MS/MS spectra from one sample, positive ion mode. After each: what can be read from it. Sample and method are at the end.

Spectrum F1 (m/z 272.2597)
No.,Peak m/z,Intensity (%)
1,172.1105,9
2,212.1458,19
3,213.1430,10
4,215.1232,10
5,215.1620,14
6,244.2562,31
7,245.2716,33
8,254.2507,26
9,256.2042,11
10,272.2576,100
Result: Mass differences fit H2O to 254.2507. No confident formula. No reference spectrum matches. Retention time: 8.8 min.

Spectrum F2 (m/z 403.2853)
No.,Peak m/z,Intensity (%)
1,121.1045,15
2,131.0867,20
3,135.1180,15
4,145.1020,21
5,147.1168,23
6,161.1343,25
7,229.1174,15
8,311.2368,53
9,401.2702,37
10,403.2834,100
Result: By mass alone: 145.1020 C11H13+, 135.1180 C10H15+, 131.0867 C10H11+. No confident formula. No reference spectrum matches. Retention time: 9.4 min.

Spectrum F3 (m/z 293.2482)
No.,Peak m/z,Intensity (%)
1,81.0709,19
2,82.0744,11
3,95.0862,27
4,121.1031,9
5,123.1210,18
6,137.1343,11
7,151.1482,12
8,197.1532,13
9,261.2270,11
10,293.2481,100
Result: Ion formula C19H33O2+; adduct and structure open. Retention time: 9.4 min.

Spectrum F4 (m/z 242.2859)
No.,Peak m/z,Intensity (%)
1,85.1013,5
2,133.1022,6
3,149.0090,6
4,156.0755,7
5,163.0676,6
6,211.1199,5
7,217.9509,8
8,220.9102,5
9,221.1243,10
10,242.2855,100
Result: By mass alone: 85.1013 C6H13+. No confident formula. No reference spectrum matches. Retention time: 9.4 min.

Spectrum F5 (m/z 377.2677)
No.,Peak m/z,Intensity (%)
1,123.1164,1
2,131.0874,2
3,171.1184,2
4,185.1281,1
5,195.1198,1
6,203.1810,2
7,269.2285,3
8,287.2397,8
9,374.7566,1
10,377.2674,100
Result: Ion formula C21H38NaO4+; adduct and structure open. This ion alone may not settle the call. Retention time: 9.6 min.

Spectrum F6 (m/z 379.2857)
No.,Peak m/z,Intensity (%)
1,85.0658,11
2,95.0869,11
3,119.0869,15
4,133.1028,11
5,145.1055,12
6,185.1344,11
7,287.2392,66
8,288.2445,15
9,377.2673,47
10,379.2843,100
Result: A weak lead: MG 20:4, C23H38O4, [M+H]+. Retention time: 9.5 min.

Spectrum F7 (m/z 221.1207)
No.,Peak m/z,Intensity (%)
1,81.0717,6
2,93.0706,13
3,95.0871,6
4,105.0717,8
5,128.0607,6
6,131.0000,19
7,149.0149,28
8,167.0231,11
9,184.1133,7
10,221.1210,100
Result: No confident formula. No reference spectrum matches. Retention time: 9.5 min.

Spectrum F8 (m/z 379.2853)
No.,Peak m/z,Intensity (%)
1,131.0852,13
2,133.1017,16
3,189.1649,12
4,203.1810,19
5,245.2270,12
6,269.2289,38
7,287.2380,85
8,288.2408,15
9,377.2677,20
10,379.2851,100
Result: Likely the lipid MG 20:4 (C23H38O4, [M+H]+). Retention time: 9.6 min.
Peaks: 379.2851 = C23H39O4+ (precursor) | 287.2380 = C20H31O+ | 245.2270 = C18H29+ | 203.1810 = C15H23+ | 189.1649 = C14H21+ | 133.1017 = C10H13+ | 131.0852 = C10H11+

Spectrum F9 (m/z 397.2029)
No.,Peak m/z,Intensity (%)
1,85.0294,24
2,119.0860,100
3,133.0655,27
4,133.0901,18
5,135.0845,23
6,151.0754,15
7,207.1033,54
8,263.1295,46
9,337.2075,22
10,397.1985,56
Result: By mass alone: 119.0860 C9H11+, 85.0294 C4H5O2+. No confident formula. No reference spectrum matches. Retention time: 8.9 min.

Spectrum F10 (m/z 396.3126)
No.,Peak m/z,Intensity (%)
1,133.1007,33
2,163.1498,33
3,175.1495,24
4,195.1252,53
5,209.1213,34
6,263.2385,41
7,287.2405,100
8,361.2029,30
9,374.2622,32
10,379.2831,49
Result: No confident formula. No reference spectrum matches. Retention time: 9.6 min.

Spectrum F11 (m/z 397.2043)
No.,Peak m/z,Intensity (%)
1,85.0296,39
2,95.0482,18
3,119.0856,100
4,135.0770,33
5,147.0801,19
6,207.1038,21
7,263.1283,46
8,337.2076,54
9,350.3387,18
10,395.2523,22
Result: Best ion formula, uncertain: C22H26FN4O2+. Retention time: 8.9 min.
Peaks: 119.0856 = C9H11+ | 95.0482 = C4H5N3+• | 85.0296 = C4H5O2+

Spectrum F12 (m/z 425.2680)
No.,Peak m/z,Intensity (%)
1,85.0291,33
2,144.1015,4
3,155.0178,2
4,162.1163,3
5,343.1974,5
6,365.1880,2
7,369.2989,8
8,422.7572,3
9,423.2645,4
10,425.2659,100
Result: C20H42O7P+; most likely C20H41O7P as [M+H]+. No structure assigned. A better scan would help confirm this. Retention time: 9.5 min.
Peaks: 425.2659 = C20H42O7P+ (precursor) | 85.0291 = C4H5O2+
Candidates for C20H41O7P [M+H]+, with the chance of each: CCCCCCCCCCCCCCCC(=O)OCC(O)COP(=O)(O)OC (39%) | (4-hexadecanoyloxy-1,1-dihydroxybutyl)phosphonic acid, CCCCCCCCCCCCCCCC(=O)OCCCC(O)(O)P(=O)(O)O (4%) | not listed (57%)

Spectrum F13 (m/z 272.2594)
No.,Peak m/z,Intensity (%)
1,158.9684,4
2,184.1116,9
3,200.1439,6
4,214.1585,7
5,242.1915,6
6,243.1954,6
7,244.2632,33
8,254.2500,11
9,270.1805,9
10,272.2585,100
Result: Best ion formula, uncertain: C16H34NO2+. Retention time: 8.7 min.

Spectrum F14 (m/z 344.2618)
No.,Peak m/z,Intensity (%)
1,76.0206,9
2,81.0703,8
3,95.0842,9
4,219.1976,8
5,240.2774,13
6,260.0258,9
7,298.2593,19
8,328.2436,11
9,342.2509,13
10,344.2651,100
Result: By mass alone: 81.0703 C6H9+. No confident formula. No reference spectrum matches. Retention time: 9.4 min.

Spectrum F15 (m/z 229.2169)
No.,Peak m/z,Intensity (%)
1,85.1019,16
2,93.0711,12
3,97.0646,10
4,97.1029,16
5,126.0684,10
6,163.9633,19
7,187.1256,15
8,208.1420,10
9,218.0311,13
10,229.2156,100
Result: By mass alone: 85.1019 C6H13+. No confident formula. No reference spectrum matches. Retention time: 9.7 min.

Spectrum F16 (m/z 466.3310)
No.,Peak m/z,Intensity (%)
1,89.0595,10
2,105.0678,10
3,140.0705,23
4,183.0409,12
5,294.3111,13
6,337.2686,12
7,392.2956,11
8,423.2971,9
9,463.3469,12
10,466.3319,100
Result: Best ion formula, uncertain: C23H49NO6P+. A better scan would help confirm this. Retention time: 9.3 min.

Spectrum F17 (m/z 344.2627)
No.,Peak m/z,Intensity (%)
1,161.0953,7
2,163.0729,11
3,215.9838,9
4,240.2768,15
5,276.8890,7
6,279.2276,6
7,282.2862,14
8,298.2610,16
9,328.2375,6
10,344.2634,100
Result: Best ion formula, uncertain: C19H38NO2S+. A better scan would help confirm this. Retention time: 9.4 min.

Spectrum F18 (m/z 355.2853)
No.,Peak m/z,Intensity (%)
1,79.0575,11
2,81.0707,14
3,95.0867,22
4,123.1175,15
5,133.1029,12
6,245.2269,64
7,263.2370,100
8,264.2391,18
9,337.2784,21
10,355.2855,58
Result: Ion formula C21H39O4+; adduct and structure open. Retention time: 9.6 min.

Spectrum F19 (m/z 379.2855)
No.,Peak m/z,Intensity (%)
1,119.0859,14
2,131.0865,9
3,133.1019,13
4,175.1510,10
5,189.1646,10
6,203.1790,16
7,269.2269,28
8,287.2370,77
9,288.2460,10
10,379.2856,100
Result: Ion formula C23H39O4+; adduct and structure open. Retention time: 9.6 min.

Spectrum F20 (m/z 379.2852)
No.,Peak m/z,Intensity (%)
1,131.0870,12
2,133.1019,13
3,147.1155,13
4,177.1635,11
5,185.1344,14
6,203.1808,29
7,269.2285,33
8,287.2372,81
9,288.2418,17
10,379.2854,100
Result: C23H39O4+; most likely C23H38O4 as [M+H]+. No structure assigned. Retention time: 9.5 min.
Peaks: 379.2854 = C23H39O4+ (precursor) | 287.2372 = C20H31O+ | 269.2285 = C20H29+ | 203.1808 = C15H23+ | 133.1019 = C10H13+ | 131.0870 = C10H11+

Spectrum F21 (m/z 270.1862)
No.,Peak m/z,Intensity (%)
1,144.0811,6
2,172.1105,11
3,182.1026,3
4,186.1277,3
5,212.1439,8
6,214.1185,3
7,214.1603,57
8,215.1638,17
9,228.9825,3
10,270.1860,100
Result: C18H24NO+; most likely C18H23NO as [M+H]+. No structure assigned. A better scan would help confirm this. Retention time: 8.9 min.
Peaks: 270.1860 = C18H24NO+ (precursor) | 214.1603 = C15H20N+ | 212.1439 = C15H18N+ | 186.1277 = C13H16N+ | 144.0811 = C10H10N+

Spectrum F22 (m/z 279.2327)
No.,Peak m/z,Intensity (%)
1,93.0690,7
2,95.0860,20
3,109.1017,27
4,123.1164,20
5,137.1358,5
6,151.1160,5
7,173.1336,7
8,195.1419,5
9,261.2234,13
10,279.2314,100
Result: Mass differences fit H2O to 261.2234. By mass alone: 109.1017 C8H13+, 95.0860 C7H11+. No confident formula. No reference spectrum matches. Retention time: 9.7 min.

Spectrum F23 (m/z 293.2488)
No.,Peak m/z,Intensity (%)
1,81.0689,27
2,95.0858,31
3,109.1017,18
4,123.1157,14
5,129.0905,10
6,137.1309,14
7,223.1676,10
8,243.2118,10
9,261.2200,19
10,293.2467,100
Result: By mass alone: 109.1017 C8H13+, 95.0858 C7H11+. No confident formula. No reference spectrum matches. Retention time: 9.4 min.

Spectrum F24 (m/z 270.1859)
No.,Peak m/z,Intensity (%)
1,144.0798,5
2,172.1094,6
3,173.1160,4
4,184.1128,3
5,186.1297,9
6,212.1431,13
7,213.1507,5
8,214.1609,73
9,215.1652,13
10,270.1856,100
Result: C18H24NO+; most likely C18H23NO as [M+H]+. No structure assigned. A better scan would help confirm this. Retention time: 8.9 min.
Peaks: 270.1856 = C18H24NO+ (precursor) | 214.1609 = C15H20N+ | 184.1128 = C13H14N+

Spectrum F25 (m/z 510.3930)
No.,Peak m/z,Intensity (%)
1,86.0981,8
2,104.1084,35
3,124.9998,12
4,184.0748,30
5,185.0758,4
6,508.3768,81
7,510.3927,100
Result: Ion formula C26H57NO6P+; adduct and structure open. Retention time: 9.3 min.

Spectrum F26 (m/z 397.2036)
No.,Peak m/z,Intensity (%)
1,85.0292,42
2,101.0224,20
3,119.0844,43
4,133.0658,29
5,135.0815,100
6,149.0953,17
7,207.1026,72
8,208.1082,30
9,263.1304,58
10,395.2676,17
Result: By mass alone: 135.0815 C9H11O+, 85.0292 C4H5O2+. No confident formula. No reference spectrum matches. Retention time: 8.8 min.

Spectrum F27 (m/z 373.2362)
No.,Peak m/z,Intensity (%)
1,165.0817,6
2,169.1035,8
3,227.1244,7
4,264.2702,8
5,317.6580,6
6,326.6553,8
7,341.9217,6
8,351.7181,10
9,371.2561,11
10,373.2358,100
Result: No confident formula. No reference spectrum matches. Retention time: 8.8 min.

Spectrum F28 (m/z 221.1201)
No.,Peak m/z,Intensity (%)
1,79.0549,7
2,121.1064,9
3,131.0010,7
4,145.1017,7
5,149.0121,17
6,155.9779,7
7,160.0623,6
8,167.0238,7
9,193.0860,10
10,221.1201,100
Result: No confident formula. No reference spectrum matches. Retention time: 9.5 min.

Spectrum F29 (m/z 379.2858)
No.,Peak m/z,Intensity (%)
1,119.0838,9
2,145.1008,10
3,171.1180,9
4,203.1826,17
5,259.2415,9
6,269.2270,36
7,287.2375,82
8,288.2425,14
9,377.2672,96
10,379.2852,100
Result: Ion formula C23H39O4+; adduct and structure open. A better scan would help confirm this. Retention time: 9.6 min.

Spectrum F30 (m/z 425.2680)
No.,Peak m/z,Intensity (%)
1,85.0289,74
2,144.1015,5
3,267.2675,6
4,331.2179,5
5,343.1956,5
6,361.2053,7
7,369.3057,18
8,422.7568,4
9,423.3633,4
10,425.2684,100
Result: C20H42O7P+; most likely C20H41O7P as [M+H]+. No structure assigned. A better scan would help confirm this. Retention time: 9.4 min.
Peaks: 425.2684 = C20H42O7P+ (precursor) | 85.0289 = C4H5O2+
Candidates for C20H41O7P [M+H]+, with the chance of each: CCCCCCCCCCCCCCCC(=O)OCC(O)COP(=O)(O)OC (39%) | (4-hexadecanoyloxy-1,1-dihydroxybutyl)phosphonic acid, CCCCCCCCCCCCCCCC(=O)OCCCC(O)(O)P(=O)(O)O (4%) | not listed (57%)

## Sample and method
Organism: Mus musculus
Acquired on: maXis
Material: placenta
Treatment: poly I:C, no Streptococcus
Title: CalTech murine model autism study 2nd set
